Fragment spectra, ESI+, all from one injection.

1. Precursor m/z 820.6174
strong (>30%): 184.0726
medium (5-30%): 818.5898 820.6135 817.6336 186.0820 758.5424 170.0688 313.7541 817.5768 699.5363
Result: Best ion formula, uncertain: C48H87NO7P+. A better scan would help confirm this. Retention 3.1 min.

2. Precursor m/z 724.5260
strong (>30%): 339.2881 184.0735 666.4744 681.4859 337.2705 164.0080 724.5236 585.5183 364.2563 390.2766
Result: No confident match or formula. Retention 2.1 min.

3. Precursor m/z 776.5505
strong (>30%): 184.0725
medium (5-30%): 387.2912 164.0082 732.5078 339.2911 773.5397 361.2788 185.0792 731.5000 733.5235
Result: Not annotated. Retention 2.9 min.

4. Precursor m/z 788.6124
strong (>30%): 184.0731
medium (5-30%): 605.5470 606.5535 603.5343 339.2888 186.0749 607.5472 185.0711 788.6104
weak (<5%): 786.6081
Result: Ion C44H87NO8P+, likely [M+H]+ of C44H86NO8P; structure open. Class: Glycerophospholipids. Retention 1.5 min.
Assigned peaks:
- m/z 184.0731 C5H15NO4P+
- m/z 339.2888 C21H39O3+
- m/z 603.5343 C39H71O4+
- m/z 605.5470 C39H73O4+
- m/z 607.5472 C42H71O2+

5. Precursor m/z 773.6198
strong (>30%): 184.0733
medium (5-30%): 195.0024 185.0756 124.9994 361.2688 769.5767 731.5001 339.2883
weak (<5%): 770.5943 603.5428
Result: Best ion formula, uncertain: C43H86N2O7P+. Retention 1.6 min.
Assigned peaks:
- m/z 124.9994 C2H6O4P+
- m/z 184.0733 C5H15NO4P+
- m/z 339.2883 C21H39O3+

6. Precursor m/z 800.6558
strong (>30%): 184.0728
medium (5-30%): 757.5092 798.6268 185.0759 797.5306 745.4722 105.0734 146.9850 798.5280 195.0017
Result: Tentatively the lipid PC O-38:2 (C46H90NO7P, [M+H]+). A better scan would help confirm this. Retention 2.7 min.
Assigned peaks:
- m/z 146.9850 C4H4O4P+
- m/z 184.0728 C5H15NO4P+

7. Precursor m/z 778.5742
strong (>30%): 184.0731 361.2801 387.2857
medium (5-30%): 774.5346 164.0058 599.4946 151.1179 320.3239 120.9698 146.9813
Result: Best ion formula, uncertain: C45H81NO7P+. Retention 2.7 min.

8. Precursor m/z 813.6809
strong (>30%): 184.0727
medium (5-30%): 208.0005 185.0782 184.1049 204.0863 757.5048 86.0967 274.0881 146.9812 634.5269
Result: Ion C47H94N2O6P+, likely [M+H]+ of C47H93N2O6P; structure open. Class: Sphingolipids. Retention 1.6 min.
Assigned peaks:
- m/z 86.0967 C5H12N+
- m/z 184.0727 C5H15NO4P+
- m/z 208.0005 C5H7NO6P+

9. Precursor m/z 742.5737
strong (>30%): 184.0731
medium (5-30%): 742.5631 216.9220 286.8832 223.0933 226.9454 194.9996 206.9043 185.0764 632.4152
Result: Ion C42H81NO7P+, likely [M+H]+ of C42H80NO7P; structure open. Retention 3.5 min.

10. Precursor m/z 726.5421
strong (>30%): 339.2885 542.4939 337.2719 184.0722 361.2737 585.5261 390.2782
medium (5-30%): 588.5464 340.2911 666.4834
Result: Best ion formula, uncertain: C41H77NO7P+. Class: Glycerophospholipids. Retention 1.8 min.
Assigned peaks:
- m/z 184.0722 C5H15NO4P+
- m/z 337.2719 C21H37O3+
- m/z 339.2885 C21H39O3+
- m/z 361.2737 C23H37O3+
- m/z 542.4939 C36H64NO2+
- m/z 585.5261 C39H69O3+
- m/z 666.4834 C38H69NO6P+ loss of C3H8O

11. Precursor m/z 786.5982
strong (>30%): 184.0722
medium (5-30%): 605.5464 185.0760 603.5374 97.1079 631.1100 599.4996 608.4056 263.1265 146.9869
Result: Best ion formula, uncertain: C44H85NO8P+. Class: Glycerophospholipids. Retention 1.4 min.
Assigned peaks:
- m/z 184.0722 C5H15NO4P+
- m/z 263.1265 C15H19O4+
- m/z 605.5464 C39H73O4+

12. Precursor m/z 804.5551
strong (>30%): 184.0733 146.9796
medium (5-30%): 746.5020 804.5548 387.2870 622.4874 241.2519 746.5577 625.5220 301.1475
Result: Best ion formula, uncertain: C46H79NO8P+. Class: Glycerophospholipids. Retention 2.8 min.
Assigned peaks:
- m/z 184.0733 C5H15NO4P+
- m/z 241.2519 C16H33O+
- m/z 301.1475 C21H19NO+•
- m/z 387.2870 C25H39O3+
- m/z 804.5548 precursor

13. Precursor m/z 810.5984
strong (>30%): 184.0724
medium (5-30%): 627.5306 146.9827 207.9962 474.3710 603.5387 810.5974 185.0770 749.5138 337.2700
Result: Tentatively the lipid PC 38:4 (C46H84NO8P, [M+H]+). This spectrum alone may not be enough to confirm it. Retention 1.7 min.
Assigned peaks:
- m/z 184.0724 C5H15NO4P+
- m/z 474.3710 C26H53NO4P+
- m/z 603.5387 C39H71O4+
- m/z 810.5974 precursor

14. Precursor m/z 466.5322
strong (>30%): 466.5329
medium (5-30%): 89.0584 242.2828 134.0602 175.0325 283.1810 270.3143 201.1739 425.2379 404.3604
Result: Best ion formula, uncertain: C32H68N+. A better scan would help confirm this. Retention 1.9 min.

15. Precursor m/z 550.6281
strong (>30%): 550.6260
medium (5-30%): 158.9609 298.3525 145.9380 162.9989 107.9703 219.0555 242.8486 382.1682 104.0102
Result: Best ion formula, uncertain: C38H80N+. Some main peaks are unassigned, so the spectrum may be mixed. Retention 3.6 min.

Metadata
Mass spectrometer: maXis
This injection: run type: blank; method: C18 reversed-phase, positive ESI, maXis qTOF
Study: Cross Sectional CF Sputum Samples
Tags: cystic fibrosis, sputum
